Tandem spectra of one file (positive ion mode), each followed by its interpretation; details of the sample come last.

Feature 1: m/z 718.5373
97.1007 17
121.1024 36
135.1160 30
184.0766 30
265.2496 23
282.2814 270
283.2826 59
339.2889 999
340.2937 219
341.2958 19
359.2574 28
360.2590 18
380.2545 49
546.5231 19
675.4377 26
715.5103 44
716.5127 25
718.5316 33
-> Best ion formula, uncertain: C39H77NO8P+. Another ion of the same compound would help confirm this. tR 10.6 min.

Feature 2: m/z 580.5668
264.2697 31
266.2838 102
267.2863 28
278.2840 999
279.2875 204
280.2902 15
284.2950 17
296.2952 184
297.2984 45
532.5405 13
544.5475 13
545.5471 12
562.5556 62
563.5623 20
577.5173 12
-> Ion formula C37H74NO3+; adduct and structure open. tR 12.4 min.

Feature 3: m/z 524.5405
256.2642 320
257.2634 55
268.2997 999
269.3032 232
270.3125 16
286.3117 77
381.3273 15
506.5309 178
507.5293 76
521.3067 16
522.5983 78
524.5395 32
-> Losses from the precursor: H2O to 506.5309. C34H70NO2+; most likely C34H69NO2 as [M+H]+. No structure assigned. tR 12.2 min.

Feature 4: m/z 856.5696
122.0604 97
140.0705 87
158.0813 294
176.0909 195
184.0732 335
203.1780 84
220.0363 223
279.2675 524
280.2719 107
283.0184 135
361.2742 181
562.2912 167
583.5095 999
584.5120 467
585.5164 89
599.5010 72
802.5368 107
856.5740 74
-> Low-mass fragments fit 158.0813 C7H12NO3+, 122.0604 C7H8NO+. tR 13.1 min.

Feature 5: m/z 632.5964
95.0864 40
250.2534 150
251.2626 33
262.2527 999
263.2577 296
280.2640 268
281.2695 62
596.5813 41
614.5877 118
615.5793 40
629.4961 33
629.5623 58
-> Losses from the precursor: H2O to 614.5877. Ion formula C41H78NO3+; adduct and structure open. tR 12.6 min.

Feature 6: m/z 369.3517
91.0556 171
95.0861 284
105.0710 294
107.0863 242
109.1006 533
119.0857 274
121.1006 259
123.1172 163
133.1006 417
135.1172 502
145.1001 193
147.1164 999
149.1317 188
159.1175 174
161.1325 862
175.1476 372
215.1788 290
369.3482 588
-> Low-mass fragments fit 159.1175 C12H15+, 135.1172 C10H15+, 119.0857 C9H11+, 107.0863 C8H11+, 95.0861 C7H11+. tR 11.0 min.

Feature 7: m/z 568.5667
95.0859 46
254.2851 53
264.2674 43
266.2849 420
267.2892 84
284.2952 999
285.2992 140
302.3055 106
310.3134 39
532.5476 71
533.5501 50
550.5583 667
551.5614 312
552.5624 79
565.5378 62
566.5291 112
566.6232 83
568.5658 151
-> Losses from the precursor: H2O to 550.5583. Probably Cer 36:0;O2, C36H73NO3, as [M+H]+. (p = 0.89). tR 12.5 min.

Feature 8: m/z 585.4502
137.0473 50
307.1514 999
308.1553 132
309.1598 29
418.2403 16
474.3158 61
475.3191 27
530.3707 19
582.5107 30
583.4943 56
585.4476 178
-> Best ion formula, uncertain: C35H62NaO5+. A better scan would help confirm this. tR 11.1 min.

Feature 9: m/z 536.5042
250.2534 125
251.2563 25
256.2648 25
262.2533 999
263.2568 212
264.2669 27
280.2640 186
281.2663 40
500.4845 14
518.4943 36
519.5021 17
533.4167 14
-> Peaks explained: 280.2640 C18H34NO+, 262.2533 C18H32N+, 250.2534 C17H32N+. Tentatively the lipid Cer 34:2;O2 (C34H65NO3, [M+H]+). (p = 0.54). tR 10.8 min.

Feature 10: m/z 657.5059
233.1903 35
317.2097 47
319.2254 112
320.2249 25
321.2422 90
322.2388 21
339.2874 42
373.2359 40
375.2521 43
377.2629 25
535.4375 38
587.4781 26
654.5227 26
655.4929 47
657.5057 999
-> Fragment formulas: 375.2521 C21H36NaO4+, 339.2874 C19H40NaO3+, 319.2254 C18H32NaO3+, 317.2097 C18H30NaO3+. C39H70NaO6+; most likely C39H70O6 as [M+Na]+. No structure assigned. (p = 0.93). tR 11.3 min.

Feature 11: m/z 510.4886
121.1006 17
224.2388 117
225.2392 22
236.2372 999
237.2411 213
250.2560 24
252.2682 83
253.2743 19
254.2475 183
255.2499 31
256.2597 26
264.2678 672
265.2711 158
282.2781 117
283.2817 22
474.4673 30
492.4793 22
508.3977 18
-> Ion formula C32H64NO3+; adduct and structure open. A better scan would help confirm this. tR 10.8 min.

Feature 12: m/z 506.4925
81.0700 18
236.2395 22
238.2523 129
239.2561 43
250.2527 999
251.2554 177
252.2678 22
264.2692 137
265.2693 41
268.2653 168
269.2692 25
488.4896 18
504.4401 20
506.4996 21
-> Ion formula C33H64NO2+; adduct and structure open. tR 11.0 min.

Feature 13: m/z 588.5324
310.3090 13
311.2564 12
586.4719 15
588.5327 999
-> Ion formula C36H71NNaO3+; adduct and structure open. Another ion of the same compound would help confirm this. tR 12.0 min.

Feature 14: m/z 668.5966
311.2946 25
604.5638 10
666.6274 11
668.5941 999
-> Probably Cer 42:3;O2, C42H79NO3, as [M+Na]+. Another ion of the same compound would help confirm this. (p = 0.87). tR 13.0 min.

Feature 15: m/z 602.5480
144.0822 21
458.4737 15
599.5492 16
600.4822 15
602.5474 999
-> Ion formula C37H73NNaO3+; adduct and structure open. Another ion of the same compound would help confirm this. tR 12.3 min.

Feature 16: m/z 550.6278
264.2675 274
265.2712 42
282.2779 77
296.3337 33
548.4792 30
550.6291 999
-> Best ion formula, uncertain: C38H80N+. tR 11.9 min.

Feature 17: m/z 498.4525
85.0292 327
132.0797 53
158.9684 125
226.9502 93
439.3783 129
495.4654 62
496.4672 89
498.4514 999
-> Best ion formula, uncertain: C30H60NO4+. Class: Fatty Acyls. (p = 0.81). tR 11.1 min.

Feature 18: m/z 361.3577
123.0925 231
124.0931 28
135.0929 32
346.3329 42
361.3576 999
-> C24H45N2+; most likely C24H45N2 as [M]+. No structure assigned. (p = 0.89). tR 11.4 min.
Ranked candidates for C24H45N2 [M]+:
CCCCCCCCCCCCCCCCC[n+]1ccc(N(C)C)cc1 (in silico), p=20%
something else, p=80%

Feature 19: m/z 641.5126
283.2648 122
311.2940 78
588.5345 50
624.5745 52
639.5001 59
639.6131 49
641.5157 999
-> Best ion formula, uncertain: C41H69O5+. A better scan would help confirm this. tR 12.1 min.

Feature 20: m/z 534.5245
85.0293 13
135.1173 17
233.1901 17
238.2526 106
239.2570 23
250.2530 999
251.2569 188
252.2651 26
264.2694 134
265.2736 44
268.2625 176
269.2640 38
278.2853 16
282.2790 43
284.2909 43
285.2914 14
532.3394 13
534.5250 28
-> Tentatively the lipid Cer 35:1;O2 (C35H69NO3, [M+H-H2O]+). Another ion of the same compound would help confirm this. (p = 0.58). tR 11.7 min.

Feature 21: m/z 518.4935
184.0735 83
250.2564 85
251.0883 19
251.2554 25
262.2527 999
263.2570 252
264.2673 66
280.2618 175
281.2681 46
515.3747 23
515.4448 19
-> Ion formula C34H64NO2+; adduct and structure open. Another ion of the same compound would help confirm this. tR 10.8 min.

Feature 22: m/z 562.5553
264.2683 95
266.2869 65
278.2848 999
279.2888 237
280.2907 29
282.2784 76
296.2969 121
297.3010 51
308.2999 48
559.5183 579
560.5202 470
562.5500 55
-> C37H72NO2+; most likely C37H73NO3 as [M+H-H2O]+. No structure assigned. Some main peaks are unassigned, so the spectrum may be mixed. tR 12.4 min.

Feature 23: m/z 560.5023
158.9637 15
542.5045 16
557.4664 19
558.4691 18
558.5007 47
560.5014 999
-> Ion formula C34H67NNaO3+; adduct and structure open. Another ion of the same compound would help confirm this. tR 11.2 min.

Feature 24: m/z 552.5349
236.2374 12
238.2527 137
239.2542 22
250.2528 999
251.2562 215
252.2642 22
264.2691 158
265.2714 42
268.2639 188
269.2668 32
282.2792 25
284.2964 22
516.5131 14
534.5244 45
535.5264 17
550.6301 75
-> Ion formula C35H70NO3+; adduct and structure open. tR 11.7 min.

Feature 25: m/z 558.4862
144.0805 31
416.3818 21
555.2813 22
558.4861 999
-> Ion formula C34H65NNaO3+; adduct and structure open. Another ion of the same compound would help confirm this. tR 10.8 min.

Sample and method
Source given for the study: food metagenome
Instrument: maXis
Extract: ethanol
Material: beef
Method: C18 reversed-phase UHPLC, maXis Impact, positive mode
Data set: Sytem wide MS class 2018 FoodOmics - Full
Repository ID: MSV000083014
